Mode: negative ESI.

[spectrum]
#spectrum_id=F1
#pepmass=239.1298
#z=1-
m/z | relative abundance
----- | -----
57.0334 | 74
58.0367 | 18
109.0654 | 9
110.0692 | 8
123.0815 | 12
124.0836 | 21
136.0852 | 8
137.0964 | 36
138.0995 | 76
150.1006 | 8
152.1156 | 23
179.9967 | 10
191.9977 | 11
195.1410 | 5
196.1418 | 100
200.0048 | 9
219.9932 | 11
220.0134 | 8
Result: Ion formula C13H19O4-; adduct and structure open. A better scan would help confirm this. Much of the strong signal is not assigned to this ion. Retention time: 5.8 min. Collision energy 40.

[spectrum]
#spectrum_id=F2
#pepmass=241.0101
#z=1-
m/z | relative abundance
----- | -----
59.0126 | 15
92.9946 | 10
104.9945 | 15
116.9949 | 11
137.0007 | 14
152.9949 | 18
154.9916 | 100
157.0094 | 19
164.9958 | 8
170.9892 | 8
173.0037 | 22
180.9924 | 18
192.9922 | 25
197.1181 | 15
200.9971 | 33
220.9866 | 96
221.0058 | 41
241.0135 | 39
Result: Tentative composition C6H4F7O2-. The call may need more than this one scan. The spectrum may be mixed. Retention time: 5.8 min. Collision energy 40.

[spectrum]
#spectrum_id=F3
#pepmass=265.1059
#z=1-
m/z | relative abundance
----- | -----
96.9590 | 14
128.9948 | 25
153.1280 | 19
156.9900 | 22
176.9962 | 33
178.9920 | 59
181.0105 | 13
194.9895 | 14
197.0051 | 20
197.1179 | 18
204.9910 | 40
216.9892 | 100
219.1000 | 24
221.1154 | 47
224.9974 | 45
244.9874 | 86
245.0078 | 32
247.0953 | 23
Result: Precursor loses CO2 to 221.1154. The spectrum may be mixed. Retention time: 5.8 min. Collision energy 40.

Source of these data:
Source: Triticum aestivum
Instrument: Thermo Q Exactive HF-X Orbitrap
Preparation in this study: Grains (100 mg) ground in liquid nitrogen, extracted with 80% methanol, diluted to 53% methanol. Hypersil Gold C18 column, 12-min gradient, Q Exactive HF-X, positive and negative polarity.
Strain: Zhengmai 7698
Extract: 80% methanol
Material: grain
Method: negative polarity, C18
Sample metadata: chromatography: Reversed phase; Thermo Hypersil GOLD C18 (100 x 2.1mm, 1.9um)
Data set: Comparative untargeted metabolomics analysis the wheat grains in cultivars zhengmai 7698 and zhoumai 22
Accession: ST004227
